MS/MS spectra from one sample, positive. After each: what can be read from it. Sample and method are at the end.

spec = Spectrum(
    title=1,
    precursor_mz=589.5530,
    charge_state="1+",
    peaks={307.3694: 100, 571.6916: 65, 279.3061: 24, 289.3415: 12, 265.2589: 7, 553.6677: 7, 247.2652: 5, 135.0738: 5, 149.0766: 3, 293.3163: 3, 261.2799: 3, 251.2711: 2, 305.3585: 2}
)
Ion formula C39H73O3+; adduct and structure open. This scan alone may not settle the call. Retention 3635 s.

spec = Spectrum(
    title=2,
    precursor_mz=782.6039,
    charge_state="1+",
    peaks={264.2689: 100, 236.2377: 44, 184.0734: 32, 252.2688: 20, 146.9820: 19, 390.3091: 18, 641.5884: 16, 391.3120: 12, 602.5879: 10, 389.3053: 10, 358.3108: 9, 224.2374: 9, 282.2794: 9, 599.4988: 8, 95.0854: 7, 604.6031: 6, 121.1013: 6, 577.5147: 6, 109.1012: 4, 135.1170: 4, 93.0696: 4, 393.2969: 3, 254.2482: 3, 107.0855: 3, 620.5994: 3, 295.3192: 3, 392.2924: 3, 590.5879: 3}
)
Best ion formula, uncertain: C45H85NO7P+. Class: Glycerophospholipids. Estimated probability 0.84. Retention 3649 s.
Annotated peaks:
  93.0696 C7H9+
  95.0854 C7H11+
  109.1012 C8H13+
  121.1013 C9H13+
  135.1170 C10H15+
  184.0734 C5H15NO4P+
  224.2374 C15H30N+
  236.2377 C16H30N+
  252.2688 C17H34N+
  264.2689 C18H34N+
  282.2794 C18H36NO+
  358.3108 C24H40NO+
  389.3053 C25H41O3+
  602.5879 C40H76NO2+
  604.6031 C40H78NO2+
  641.5884 C43H77O3+

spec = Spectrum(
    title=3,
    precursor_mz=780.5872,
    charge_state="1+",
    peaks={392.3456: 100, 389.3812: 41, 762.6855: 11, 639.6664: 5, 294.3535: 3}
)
Tentatively the lipid PE 40:3 (C45H84NO8P, [M+H-H2O]+). Estimated probability 0.51. Retention 3634 s.

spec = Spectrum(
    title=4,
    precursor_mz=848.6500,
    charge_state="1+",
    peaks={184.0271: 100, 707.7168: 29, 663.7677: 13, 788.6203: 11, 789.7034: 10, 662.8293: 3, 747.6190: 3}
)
Best ion formula, uncertain: C50H91NO7P+. This scan alone may not settle the call. Retention 3657 s.

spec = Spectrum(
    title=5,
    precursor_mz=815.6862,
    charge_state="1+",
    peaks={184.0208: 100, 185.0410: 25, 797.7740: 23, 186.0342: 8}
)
Best ion formula, uncertain: C47H94N2O6P+. What was isolated is the M+2 isotope of that ion. Retention 3647 s.

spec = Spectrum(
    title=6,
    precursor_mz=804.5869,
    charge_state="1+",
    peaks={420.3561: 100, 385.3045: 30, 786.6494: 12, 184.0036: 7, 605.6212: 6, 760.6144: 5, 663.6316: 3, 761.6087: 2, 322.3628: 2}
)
Ion formula C47H83NO7P+; adduct and structure open. This scan alone may not settle the call. Retention 3634 s.

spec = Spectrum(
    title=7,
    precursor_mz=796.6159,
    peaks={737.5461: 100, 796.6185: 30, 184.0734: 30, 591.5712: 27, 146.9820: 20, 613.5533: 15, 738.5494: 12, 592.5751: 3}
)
Best ion formula, uncertain: C44H88NNaO7P+. Class: Glycerophospholipids. Estimated probability 0.80. Retention 3646 s.
Annotated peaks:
  146.9820 C2H5NaO4P+
  737.5461 C41H79NaO7P+
  796.6185 C44H88NNaO7P+ precursor

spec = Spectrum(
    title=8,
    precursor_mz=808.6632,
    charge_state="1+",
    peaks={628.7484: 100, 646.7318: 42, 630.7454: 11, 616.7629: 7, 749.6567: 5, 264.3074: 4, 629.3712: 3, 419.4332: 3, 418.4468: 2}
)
Ion formula C48H90NO8+; adduct and structure open. This scan alone may not settle the call. Much of the strong signal is not assigned to this ion. Retention 3631 s.

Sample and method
Organism or sample type: Homo sapiens
Instrument: LTQ Orbitrap Velos
Time: 24 hours
Treatment: mock infection
Material: Calu-3 2B4 cells
Method: lipidomics, positive mode
Data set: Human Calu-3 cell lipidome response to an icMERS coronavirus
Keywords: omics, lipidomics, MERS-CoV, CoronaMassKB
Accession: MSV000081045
